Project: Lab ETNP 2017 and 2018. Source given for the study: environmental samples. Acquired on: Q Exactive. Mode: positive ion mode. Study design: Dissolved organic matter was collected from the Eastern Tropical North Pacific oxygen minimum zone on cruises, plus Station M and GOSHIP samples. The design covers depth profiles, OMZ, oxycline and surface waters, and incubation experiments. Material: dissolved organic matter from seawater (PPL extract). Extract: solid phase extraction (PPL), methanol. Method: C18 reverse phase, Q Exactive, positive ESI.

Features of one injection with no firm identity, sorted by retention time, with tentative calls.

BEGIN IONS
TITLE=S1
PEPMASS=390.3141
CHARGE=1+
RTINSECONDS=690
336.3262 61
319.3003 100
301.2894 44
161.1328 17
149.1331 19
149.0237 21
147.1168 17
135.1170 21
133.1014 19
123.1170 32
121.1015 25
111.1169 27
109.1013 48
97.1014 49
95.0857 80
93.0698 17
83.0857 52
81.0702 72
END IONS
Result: Low-mass fragments fit 161.1328 C12H17+, 149.1331 C11H17+, 147.1168 C11H15+, 135.1170 C10H15+, 133.1014 C10H13+, 123.1170 C9H15+, 121.1015 C9H13+, 111.1169 C8H15+, 109.1013 C8H13+, 97.1014 C7H13+, 95.0857 C7H11+, 93.0698 C7H9+, 83.0857 C6H11+, 81.0702 C6H9+.

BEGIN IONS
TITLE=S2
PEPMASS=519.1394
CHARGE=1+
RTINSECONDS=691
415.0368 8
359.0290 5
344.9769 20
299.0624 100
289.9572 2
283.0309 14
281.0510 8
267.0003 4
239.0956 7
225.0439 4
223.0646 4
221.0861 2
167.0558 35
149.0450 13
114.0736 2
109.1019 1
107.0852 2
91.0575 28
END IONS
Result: Reads as siloxane background ion.

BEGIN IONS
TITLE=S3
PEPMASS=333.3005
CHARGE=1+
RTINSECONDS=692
301.2171 5
255.2106 5
151.0968 17 C6H15O4+
141.1640 4
133.0862 9
121.1015 4
117.0913 20 C6H13O2+
111.1172 3
109.1013 3
107.0858 3
107.0708 3
99.1169 8 C7H15+
97.1012 7 C7H13+
95.0855 5 C7H11+
91.0544 5 C7H7+
89.0599 49
85.1014 100 C6H13+
83.0857 9 C6H11+
END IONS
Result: [M+H]+ of C19H40O4; a weak lead is 2-[2-(2-tridecoxyethoxy)ethoxy]ethanol, CCCCCCCCCCCCCOCCOCCOCCO or something close to it. Class: Organooxygen compounds.
Possible structures for C19H40O4 [M+H]+ (probability): 0.26 1-[1-(1-decoxypropan-2-yloxy)propan-2-yloxy]propan-2-ol, CCCCCCCCCCOCC(C)OCC(C)OCC(C)O; 0.11 2-[2-(2-tridecoxyethoxy)ethoxy]ethanol, CCCCCCCCCCCCCOCCOCCOCCO; 0.03 CC(CO)OCC(C)OCC(C)OC(C)(C)C(C)CC(C)(C)C; 0.60 something else

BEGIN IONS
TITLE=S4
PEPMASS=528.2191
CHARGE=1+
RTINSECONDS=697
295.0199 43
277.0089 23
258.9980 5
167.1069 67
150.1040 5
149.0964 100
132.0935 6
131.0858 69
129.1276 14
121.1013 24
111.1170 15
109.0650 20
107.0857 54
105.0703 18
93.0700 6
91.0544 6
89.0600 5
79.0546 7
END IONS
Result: Candidate ion formulas, none certain: C23H34N3O11+ 0.54. If right, neutral C23H33N3O11, [M+H]+. Assuming C23H34N3O11+: main product ions: 295.0199 C11H7N2O8+, 167.1069 C10H15O2+, 149.0964 C10H13O+, 131.0858 C10H11+, 129.1276 C8H17O+, 121.1013 C9H13+, 111.1170 C8H15+, 109.0650 C7H9O+, 107.0857 C8H11+, 105.0703 C8H9+, 93.0700 C7H9+, 91.0544 C7H7+, 89.0600 C4H9O2+, 79.0546 C6H7+.

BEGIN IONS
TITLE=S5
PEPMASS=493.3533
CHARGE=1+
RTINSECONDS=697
447.3479 6 C28H47O4+
295.1921 53
277.1812 14 C17H25O3+
239.1272 11 C13H19O4+
221.1176 100 C13H17O3+
210.1871 7
203.1076 14 C13H15O2+
199.1689 9 C12H23O2+
188.0478 6
175.1120 18 C12H15O+
161.0963 9 C11H13O+
111.1171 52 C8H15+
109.1015 11 C8H13+
97.1022 6 C7H13+
95.0857 9 C7H11+
85.0286 72 C4H5O2+
83.0860 6 C6H11+
81.0702 6 C6H9+
END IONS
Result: Best ion formula, uncertain: C29H49O6+.

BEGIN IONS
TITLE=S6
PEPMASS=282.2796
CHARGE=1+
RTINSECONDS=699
282.2796 100 C18H36NO+ (precursor)
265.2531 34 C18H33O+
247.2425 41 C18H31+
149.1328 21 C11H17+
135.1170 30 C10H15+
121.1013 25 C9H13+
114.0915 20 C6H12NO+
111.1170 25 C8H15+
111.0806 17 C7H11O+
109.1013 22 C8H13+
107.0857 16 C8H11+
100.0758 17 C5H10NO+
97.1013 53 C7H13+
97.0649 15 C6H9O+
95.0857 33 C7H11+
93.0700 14 C7H9+
83.0858 51 C6H11+
81.0701 30 C6H9+
END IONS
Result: Tentatively the lipid FA 18:1 amide (C18H35NO, [M+H]+).

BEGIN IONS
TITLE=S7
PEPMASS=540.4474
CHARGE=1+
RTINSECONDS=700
327.2017 40 C14H31O8+
283.1762 3
239.1488 4
221.1393 4
211.1881 4
210.1855 6 C13H24NO+
177.1122 18
151.0975 2
133.0862 80
111.1174 3
107.0857 3
107.0705 2
105.0336 3
97.1012 3
95.0857 5 C7H11+
89.0599 100
85.1014 4
83.0859 4
END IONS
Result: [M+NH4]+ of C28H58O8; a weak lead is CCCCCCCCCCCCCCOCCOCCOCCOCCOCCOCCOCCO or something close to it. Class: Organooxygen compounds.
Possible structures for C28H58O8 [M+NH4]+ (probability): 0.59 CCCCCCCCCCCCCCOCCOCCOCCOCCOCCOCCOCCO; 0.41 something else

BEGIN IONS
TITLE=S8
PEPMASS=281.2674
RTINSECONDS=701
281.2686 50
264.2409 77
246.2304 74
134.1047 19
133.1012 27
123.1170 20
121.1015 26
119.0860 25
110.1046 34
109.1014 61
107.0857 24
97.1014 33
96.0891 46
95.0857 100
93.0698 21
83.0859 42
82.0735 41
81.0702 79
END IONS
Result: Neutral losses: NH3 to 264.2409, H2O + NH3 to 246.2304. Low-mass fragments fit 81.0702 C6H9+. Candidate ion formulas, none certain: C14H34N4Na+ 0.22.

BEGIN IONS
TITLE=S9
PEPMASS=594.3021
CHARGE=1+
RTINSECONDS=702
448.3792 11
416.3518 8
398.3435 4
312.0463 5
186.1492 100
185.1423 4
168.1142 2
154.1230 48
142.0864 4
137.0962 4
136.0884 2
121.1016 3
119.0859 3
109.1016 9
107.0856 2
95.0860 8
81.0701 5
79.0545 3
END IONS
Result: Low-mass fragments fit 154.1230 C9H16NO+, 109.1016 C8H13+, 95.0860 C7H11+. Candidate ion formulas, none certain: C29H44N3O10+ 0.19.

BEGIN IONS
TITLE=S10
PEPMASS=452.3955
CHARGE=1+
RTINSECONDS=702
435.3701 2
239.1493 61 C10H23O6+
238.1808 3
195.1229 4 C8H19O5+
177.1122 9
165.0554 2
163.0761 3
151.0969 6 C6H15O4+
133.0862 64
127.0755 2
109.1013 3
107.0703 3
105.0339 3
95.0858 4 C7H11+
89.0599 100
85.1014 6 C6H13+
83.0858 3
81.0700 2
END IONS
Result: Likely CCCCCCCCCCCCCCOCCOCCOCCOCCOCCO or a close isomer (C24H50O6, [M+NH4]+). Class: Organooxygen compounds.
Possible structures for C24H50O6 [M+NH4]+ (probability): 0.74 CCCCCCCCCCCCCCOCCOCCOCCOCCOCCO; 0.26 something else

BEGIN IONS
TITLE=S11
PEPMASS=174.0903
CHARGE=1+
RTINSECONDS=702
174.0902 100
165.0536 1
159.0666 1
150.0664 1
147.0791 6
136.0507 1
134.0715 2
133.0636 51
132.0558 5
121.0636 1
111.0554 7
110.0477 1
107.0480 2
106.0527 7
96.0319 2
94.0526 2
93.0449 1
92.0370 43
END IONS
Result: Neutral losses: HCN to 147.0791. Low-mass fragments fit 132.0558 C7H6N3+.

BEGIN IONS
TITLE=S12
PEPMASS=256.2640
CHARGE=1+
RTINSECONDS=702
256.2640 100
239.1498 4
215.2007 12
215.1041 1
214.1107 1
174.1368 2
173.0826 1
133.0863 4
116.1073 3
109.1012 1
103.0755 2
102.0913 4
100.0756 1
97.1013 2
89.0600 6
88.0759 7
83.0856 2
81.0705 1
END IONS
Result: Best ion formula, uncertain: C16H34NO+.

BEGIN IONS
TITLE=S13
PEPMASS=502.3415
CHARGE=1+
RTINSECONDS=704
497.2571 3
431.9373 3
405.3589 85 C23H49O5+
299.2952 3
246.2364 3
195.1232 43 C8H19O5+
177.1120 13 C8H17O4+
163.0760 3
151.0968 8 C6H15O4+
133.0861 38 C6H13O3+
121.1015 5 C9H13+
111.1174 3
107.0701 6 C4H11O3+
97.1014 7 C7H13+
95.0860 4
89.0599 100 C4H9O2+
85.1015 17 C6H13+
83.0859 5 C6H11+
END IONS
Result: [M+NH4]+ of C23H48O8S; a weak lead is CCCCCCCCCCCCCCCOCCOCCOCCOCCOS(=O)(=O)O or something close to it. Class: Organic sulfuric acids and derivatives.
Possible structures for C23H48O8S [M+NH4]+ (probability): 0.64 CCCCCCCCCCCCCCCOCCOCCOCCOCCOS(=O)(=O)O; 0.36 something else

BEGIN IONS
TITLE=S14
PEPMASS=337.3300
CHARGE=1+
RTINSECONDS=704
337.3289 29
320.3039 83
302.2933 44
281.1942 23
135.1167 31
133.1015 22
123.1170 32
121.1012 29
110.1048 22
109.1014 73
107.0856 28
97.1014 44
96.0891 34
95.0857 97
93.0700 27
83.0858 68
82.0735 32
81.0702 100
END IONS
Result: Tentatively the lipid FA 22:2 amide (C22H41NO, [M+H]+). What was isolated is the M+1 isotope of that ion.

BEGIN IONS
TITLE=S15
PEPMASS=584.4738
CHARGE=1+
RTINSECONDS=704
567.4478 6 C30H63O9+
371.2288 4 C16H35O9+
293.1750 5 C17H25O4+
285.2799 5 C18H37O2+
237.1114 12
209.1172 4
177.1123 15 C8H17O4+
133.0862 51 C6H13O3+
117.0914 6 C6H13O2+
107.0702 4
97.1018 5 C7H13+
95.0857 5 C7H11+
89.0599 100 C4H9O2+
87.0442 6 C4H7O2+
85.1014 14 C6H13+
85.0764 5
83.0859 8 C6H11+
81.0700 3
END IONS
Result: [M+NH4]+ of C30H62O9; a weak lead is CCCCCCCCCCCCCCOCCOCCOCCOCCOCCOCCOCCOCCO or something close to it. Class: Organooxygen compounds.
Possible structures for C30H62O9 [M+NH4]+ (probability): 0.64 CCCCCCCCCCCCCCOCCOCCOCCOCCOCCOCCOCCOCCO; 0.36 something else

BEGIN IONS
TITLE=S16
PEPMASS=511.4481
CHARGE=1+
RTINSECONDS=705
299.2589 53 C18H35O3+
298.2743 100 C18H36NO2+
281.2478 26 C18H33O2+
280.2632 53 C18H34NO+
263.2372 52 C18H31O+
245.2270 48 C18H29+
214.1805 71 C12H24NO2+
186.1490 77 C10H20NO2+
179.1432 26 C12H19O+
161.1328 56 C12H17+
154.1228 40 C9H16NO+
133.1013 27 C10H13+
111.1171 26 C8H15+
109.1015 47 C8H13+
97.1014 38 C7H13+
95.0857 78 C7H11+
83.0859 43 C6H11+
81.0702 55 C6H9+
END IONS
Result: Best ion formula, uncertain: C30H59N2O4+. Another ion of the same compound would help confirm this.

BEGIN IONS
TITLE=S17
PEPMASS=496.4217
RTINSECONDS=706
479.3948 18 C26H55O7+
285.2797 6
283.1761 14 C12H27O7+
239.1496 3
198.1492 3
195.1229 4 C8H19O5+
177.1128 16
133.0862 56
117.0911 3
109.1011 4
107.0707 4
97.1015 8 C7H13+
95.0858 4 C7H11+
89.0599 100
87.0444 3
85.1014 15 C6H13+
83.0857 4 C6H11+
81.0702 3
END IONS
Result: [M+NH4]+ of C26H54O7; a weak lead is 3,6,9,12,15,18-Hexaoxadotriacontan-1-ol, CCCCCCCCCCCCCCOCCOCCOCCOCCOCCOCCO or something close to it. Class: Organooxygen compounds.
Possible structures for C26H54O7 [M+NH4]+ (probability): 0.59 3,6,9,12,15,18-Hexaoxadotriacontan-1-ol, CCCCCCCCCCCCCCOCCOCCOCCOCCOCCOCCO; 0.41 something else

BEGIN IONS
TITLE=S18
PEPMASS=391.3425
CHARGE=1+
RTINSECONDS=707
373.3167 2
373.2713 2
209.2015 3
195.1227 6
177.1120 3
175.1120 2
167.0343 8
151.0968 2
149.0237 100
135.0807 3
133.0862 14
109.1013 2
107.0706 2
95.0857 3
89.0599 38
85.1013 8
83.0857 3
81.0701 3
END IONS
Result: Composition C22H47O5+; not identified further.

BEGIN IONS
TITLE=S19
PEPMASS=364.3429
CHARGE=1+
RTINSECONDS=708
347.3165 15 C20H43O4+
151.0967 62 C6H15O4+
150.0275 1
149.0237 2
133.0861 23
130.0863 1
111.1172 2
107.0703 6 C4H11O3+
99.1170 2
97.1016 3
95.0857 1
89.0599 100
87.0445 1
85.1014 15 C6H13+
83.0858 2
81.0701 1
END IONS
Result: [M+NH4]+ of C20H42O4; a weak lead is 2-[2-(2-tetradecoxyethoxy)ethoxy]ethanol, CCCCCCCCCCCCCCOCCOCCOCCO or something close to it. Class: Organooxygen compounds.
Possible structures for C20H42O4 [M+NH4]+ (probability): 0.61 2-[2-(2-tetradecoxyethoxy)ethoxy]ethanol, CCCCCCCCCCCCCCOCCOCCOCCO; 0.39 something else

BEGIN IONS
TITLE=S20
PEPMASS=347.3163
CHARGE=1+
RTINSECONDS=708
329.2831 3
329.2482 4
315.2334 3
269.2271 4
175.1474 2
151.0966 29 C6H15O4+
133.0861 15
123.1170 2
121.1013 5 C9H13+
109.1008 4
107.0858 4
107.0705 6 C4H11O3+
97.1016 3
95.0857 6 C7H11+
89.0599 100
85.1015 19 C6H13+
83.0858 5 C6H11+
81.0702 4 C6H9+
END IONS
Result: Likely 2-[2-(2-tetradecoxyethoxy)ethoxy]ethanol, CCCCCCCCCCCCCCOCCOCCOCCO or a close isomer (C20H42O4, [M+H]+). Class: Organooxygen compounds.
Possible structures for C20H42O4 [M+H]+ (probability): 0.71 2-[2-(2-tetradecoxyethoxy)ethoxy]ethanol, CCCCCCCCCCCCCCOCCOCCOCCO; 0.29 something else

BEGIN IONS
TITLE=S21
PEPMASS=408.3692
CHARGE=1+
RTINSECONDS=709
391.3430 34 C22H47O5+
285.2784 2
195.1230 35 C8H19O5+
177.1126 10
175.1111 1
151.0969 7 C6H15O4+
133.0861 38
117.0911 1
111.1169 3
109.1015 2
107.0704 8 C4H11O3+
99.1171 1
97.1014 5 C7H13+
95.0858 2
89.0599 100
85.1014 18 C6H13+
83.0858 3
81.0701 1
END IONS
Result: [M+NH4]+ of C22H46O5; a weak lead is 2-[2-[2-(2-tetradecoxyethoxy)ethoxy]ethoxy]ethanol, CCCCCCCCCCCCCCOCCOCCOCCOCCO or something close to it. Class: Organooxygen compounds.
Possible structures for C22H46O5 [M+NH4]+ (probability): 0.69 2-[2-[2-(2-tetradecoxyethoxy)ethoxy]ethoxy]ethanol, CCCCCCCCCCCCCCOCCOCCOCCOCCO; 0.31 something else

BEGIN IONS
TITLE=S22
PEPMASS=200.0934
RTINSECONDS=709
200.0933 65 C10H10N5+ (precursor)
177.0772 8
173.0824 9 C9H9N4+
165.1279 7
160.0746 56 C8H8N4+•
159.0668 86 C8H7N4+
147.1170 13
136.0508 100
133.0635 12 C7H7N3+•
132.0559 13 C7H6N3+
123.1170 4
118.0402 61 C6H4N3+
109.0399 28
102.0916 9
95.0857 27
88.0759 12
85.0650 14
81.0701 27
END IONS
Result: Composition C10H10N5+; not identified further.

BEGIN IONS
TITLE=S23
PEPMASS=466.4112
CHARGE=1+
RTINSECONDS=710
449.3852 21 C25H53O6+
239.1499 21 C10H23O6+
221.1178 13
177.1130 12
175.1129 4 C12H15O+
151.0966 5 C6H15O4+
133.0862 58
121.1015 6 C9H13+
109.1015 8 C8H13+
107.0699 5 C4H11O3+
97.1014 7 C7H13+
95.0858 10 C7H11+
89.0599 100
87.0441 4 C4H7O2+
85.1014 20 C6H13+
85.0287 16 C4H5O2+
83.0858 8 C6H11+
81.0701 5 C6H9+
END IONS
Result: [M+NH4]+ of C25H52O6; a weak lead is CCCCCCCCCCCCCCCOCCOCCOCCOCCOCCO or something close to it. Class: Organooxygen compounds.
Possible structures for C25H52O6 [M+NH4]+ (probability): 0.51 CCCCCCCCCCCCCCCOCCOCCOCCOCCOCCO; 0.49 something else

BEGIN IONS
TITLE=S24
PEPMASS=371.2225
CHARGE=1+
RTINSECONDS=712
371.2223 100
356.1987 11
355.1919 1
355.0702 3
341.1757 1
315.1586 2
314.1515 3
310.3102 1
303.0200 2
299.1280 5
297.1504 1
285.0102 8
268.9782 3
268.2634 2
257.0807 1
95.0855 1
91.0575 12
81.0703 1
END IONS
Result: Reads as siloxane background ion. This scan alone may not settle the call.

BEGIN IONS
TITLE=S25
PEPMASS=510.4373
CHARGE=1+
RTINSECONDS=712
493.4115 9 C27H57O7+
349.2390 7
283.1746 13 C12H27O7+
239.1283 26
221.1177 88
193.1224 21 C12H17O2+
177.1125 16
163.0757 6 C10H11O2+
133.0862 46
111.1169 24 C8H15+
105.0339 5 C7H5O+
99.1171 5 C7H15+
97.1011 5 C7H13+
95.0858 5 C7H11+
89.0599 100
85.1014 12 C6H13+
83.0859 8 C6H11+
81.0700 5 C6H9+
END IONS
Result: C27H60NO7+; most likely C27H56O7 as [M+NH4]+. No structure assigned. Class: Organooxygen compounds. This scan alone may not settle the call.
Possible structures for C27H56O7 [M+NH4]+ (probability): 0.45 CCCCCCCCCCCCCCCOCCOCCOCCOCCOCCOCCO; 0.55 something else
